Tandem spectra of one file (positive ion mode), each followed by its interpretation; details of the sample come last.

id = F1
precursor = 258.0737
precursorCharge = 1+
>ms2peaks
258.074,7 <precursor>
256.263,6
240.054,5
236.941,6
184.073,10 <C7H15KNO2+ loss of C2H2O3>
134.045,3
132.102,3
128.071,3
125.000,22 <C4H6KO2+ loss of C5H11NO3>
105.111,5
104.107,100 <C5H14NO+ loss of C4H3KO4>
98.985,5 <C2H4KO2+ loss of C7H13NO3>
86.097,23 <C5H12N+ loss of C4H5KO5>
84.081,5 <C5H10N+ loss of C4H7KO5>
70.066,3
60.082,7 <C3H10N+ loss of C6H7KO5>
[M+K]+ of C9H17NO5; best candidate, uncertain: pantothenic acid, CC(C)(CO)C(O)C(=O)NCCC(=O)O. Another ion of the same compound would help confirm this. Elutes at 0.6 min.

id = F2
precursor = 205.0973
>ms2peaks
189.074,5
188.071,38 <C11H10NO2+ loss of NH3>
159.092,4
146.060,33 <C9H8NO+ loss of C2H5NO>
145.049,9
144.102,3
144.081,7 <C10H10N+ loss of CH3NO2>
132.081,3
118.065,12 <C8H8N+ loss of C3H5NO2>
86.032,5
85.029,100 <C4H5O2+ loss of C7H8N2>
60.081,14
Likely Tryptophan, NC(Cc1c[nH]c2ccccc12)C(=O)O (C11H12N2O2, [M+H]+). Likely class: Indoles and derivatives. Elutes at 0.6 min.
Structure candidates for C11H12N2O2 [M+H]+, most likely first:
- Tryptophan, NC(Cc1c[nH]c2ccccc12)C(=O)O, p=82%
- something else, p=18%

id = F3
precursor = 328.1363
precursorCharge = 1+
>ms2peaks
306.993,4
288.982,3
228.979,16
208.014,7
184.013,3
181.979,12
180.892,15
172.953,4
166.002,3
154.942,13
137.046,4
136.931,14
136.062,3
129.102,3
126.022,8
120.081,3
116.071,4
112.051,8
110.072,11
86.097,4 <C5H12N+>
85.029,4
84.081,15 <C5H10N+>
84.045,11 <C4H6NO+>
81.034,4
72.082,9 <C4H10N+>
70.066,25 <C4H8N+>
60.056,100
56.966,3
Tentative composition C13H23NNaO7+. Another ion of the same compound would help confirm this. Elutes at 0.6 min.

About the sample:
Organism or sample type: Mus musculus
Mass spectrometer: Q Exactive
Sample metadata: material: heart slices; extract: methanol-water (1:1); method: C8 column, positive mode, Q Exactive; latitude and longitude as deposited: 35.19 N, 97.44 W
Title: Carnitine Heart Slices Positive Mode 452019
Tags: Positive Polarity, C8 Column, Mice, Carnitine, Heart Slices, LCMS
